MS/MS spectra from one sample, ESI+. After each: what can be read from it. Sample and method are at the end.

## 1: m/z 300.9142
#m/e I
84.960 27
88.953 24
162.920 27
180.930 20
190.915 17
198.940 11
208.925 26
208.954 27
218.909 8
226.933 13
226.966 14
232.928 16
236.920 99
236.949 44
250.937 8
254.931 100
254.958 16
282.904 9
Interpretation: Likely inorganic or metal-containing ion. (p = 0.80). Retention 3.0 min.

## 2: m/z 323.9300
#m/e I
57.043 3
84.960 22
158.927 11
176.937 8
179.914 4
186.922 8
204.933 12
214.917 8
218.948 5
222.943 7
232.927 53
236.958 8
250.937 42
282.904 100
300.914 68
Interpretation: Likely inorganic or metal-containing ion. (p = 0.80). Retention 3.0 min.

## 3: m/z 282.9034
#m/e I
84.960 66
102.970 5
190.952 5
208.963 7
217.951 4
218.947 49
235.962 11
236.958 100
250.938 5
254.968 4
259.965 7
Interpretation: Likely inorganic or metal-containing ion. (p = 0.80). Retention 3.0 min.

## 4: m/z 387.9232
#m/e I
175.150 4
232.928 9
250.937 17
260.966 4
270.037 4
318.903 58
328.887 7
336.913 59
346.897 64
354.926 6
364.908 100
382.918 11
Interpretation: Likely inorganic or metal-containing ion. (p = 0.80). Retention 3.0 min.

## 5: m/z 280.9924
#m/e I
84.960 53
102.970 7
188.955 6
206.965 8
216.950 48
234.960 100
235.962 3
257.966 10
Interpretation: Likely inorganic or metal-containing ion. (p = 0.80). Retention 3.0 min.

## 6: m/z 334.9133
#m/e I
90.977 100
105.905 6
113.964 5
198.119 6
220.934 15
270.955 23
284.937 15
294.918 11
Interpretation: Likely inorganic or metal-containing ion. (p = 0.80). Retention 3.0 min.

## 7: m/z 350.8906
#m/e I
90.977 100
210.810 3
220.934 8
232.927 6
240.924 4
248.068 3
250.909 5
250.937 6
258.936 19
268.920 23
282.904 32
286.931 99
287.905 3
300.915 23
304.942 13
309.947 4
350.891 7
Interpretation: Likely inorganic or metal-containing ion. (p = 0.80). Retention 3.0 min.

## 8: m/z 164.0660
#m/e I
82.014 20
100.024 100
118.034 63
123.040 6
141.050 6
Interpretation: Likely magnesium adduct ion: MgC6H10N3O+. (p = 0.56). Retention 3.0 min.

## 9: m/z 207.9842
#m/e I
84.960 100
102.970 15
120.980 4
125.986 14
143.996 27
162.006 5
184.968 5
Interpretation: Likely inorganic or metal-containing ion. (p = 0.80). Retention 3.0 min.

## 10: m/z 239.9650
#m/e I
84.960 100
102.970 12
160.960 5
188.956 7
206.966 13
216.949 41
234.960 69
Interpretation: Likely inorganic or metal-containing ion. (p = 0.80). Retention 3.0 min.

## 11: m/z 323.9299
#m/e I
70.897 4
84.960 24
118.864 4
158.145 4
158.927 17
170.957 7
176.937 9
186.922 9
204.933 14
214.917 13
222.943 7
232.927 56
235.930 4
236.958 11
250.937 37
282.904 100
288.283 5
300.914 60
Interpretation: Likely inorganic or metal-containing ion. (p = 0.80). Retention 3.0 min.

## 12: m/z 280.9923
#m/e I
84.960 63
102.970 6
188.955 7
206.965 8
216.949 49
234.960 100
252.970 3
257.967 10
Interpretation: Likely inorganic or metal-containing ion. (p = 0.80). Retention 3.0 min.

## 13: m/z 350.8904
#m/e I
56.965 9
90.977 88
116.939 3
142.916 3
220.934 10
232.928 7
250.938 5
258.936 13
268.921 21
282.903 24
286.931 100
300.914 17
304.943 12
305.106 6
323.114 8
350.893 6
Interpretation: Likely inorganic or metal-containing ion. (p = 0.80). Retention 3.1 min.

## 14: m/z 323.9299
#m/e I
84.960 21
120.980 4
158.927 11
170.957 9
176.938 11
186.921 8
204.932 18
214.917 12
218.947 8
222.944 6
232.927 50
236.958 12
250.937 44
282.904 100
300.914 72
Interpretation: Likely inorganic or metal-containing ion. (p = 0.80). Retention 3.1 min.

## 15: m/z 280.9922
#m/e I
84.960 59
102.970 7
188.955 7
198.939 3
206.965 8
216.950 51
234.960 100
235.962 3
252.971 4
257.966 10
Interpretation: Likely inorganic or metal-containing ion. (p = 0.80). Retention 3.1 min.

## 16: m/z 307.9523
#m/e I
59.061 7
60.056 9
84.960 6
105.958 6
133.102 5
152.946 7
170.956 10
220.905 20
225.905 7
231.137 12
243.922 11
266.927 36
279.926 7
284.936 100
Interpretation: Likely inorganic or metal-containing ion. (p = 0.80). Retention 3.1 min.

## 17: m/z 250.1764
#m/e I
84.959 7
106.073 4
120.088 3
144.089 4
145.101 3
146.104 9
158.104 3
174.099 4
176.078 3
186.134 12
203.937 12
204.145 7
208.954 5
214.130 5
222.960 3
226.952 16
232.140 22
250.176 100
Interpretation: Ion formula C13H25NNaO2+; adduct and structure open. Another ion of the same compound would help confirm this. Retention 3.1 min.

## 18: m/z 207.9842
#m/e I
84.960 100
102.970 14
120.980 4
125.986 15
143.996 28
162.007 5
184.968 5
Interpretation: Likely inorganic or metal-containing ion. (p = 0.80). Retention 3.1 min.

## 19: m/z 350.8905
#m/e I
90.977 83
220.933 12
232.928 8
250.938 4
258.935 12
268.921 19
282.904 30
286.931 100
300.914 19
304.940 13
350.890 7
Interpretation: Likely inorganic or metal-containing ion. (p = 0.80). Retention 3.1 min.

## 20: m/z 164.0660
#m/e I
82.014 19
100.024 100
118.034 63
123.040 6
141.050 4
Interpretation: Likely magnesium adduct ion: MgC6H10N3O+. (p = 0.56). Retention 3.1 min.

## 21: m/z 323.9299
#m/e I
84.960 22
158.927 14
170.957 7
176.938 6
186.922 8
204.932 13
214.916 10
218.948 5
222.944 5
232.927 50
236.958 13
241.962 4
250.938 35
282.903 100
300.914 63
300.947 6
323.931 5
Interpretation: Likely inorganic or metal-containing ion. (p = 0.80). Retention 3.1 min.

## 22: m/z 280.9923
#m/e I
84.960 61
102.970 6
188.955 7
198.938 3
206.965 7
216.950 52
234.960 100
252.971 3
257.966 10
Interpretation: Likely inorganic or metal-containing ion. (p = 0.80). Retention 3.1 min.

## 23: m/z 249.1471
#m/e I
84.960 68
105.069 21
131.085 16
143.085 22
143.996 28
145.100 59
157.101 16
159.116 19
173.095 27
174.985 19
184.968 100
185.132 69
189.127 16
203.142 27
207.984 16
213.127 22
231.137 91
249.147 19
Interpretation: Ion formula C15H21O3+; adduct and structure open. (p = 0.99). Retention 3.1 min.
Assigned peaks: 249.147 C15H21O3+ (precursor); 231.137 C15H19O2+ (H2O lost); 213.127 C15H17O+ (2 H2O lost); 203.142 C14H19O+ (CH2O2 lost); 189.127 C13H17O+ (C2H4O2 lost); 185.132 C14H17+ (CH2O2 + H2O lost); 173.095 C12H13O+ (C3H8O2 lost); 159.116 C12H15+ (C3H6O3 lost); 157.101 C12H13+ (C3H8O3 lost); 145.100 C11H13+; 143.085 C11H11+; 131.085 C10H11+; 105.069 C8H9+

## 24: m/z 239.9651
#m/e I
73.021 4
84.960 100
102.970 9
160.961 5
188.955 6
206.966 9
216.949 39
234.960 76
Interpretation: Likely inorganic or metal-containing ion. (p = 0.80). Retention 3.1 min.

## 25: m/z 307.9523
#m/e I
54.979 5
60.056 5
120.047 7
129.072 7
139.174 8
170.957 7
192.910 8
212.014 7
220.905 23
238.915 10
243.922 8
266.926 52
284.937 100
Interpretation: Likely inorganic or metal-containing ion. (p = 0.80). Retention 3.1 min.

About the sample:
Sample origin: Homo sapiens
Method: positive mode LC-MS, Q Exactive
Material: cancer cell extract
Treatment: parthenolide
Study: Identification of a high-order synergistic combination of repurposed drugs to treat sunitinib-resistant renal cell carcinoma
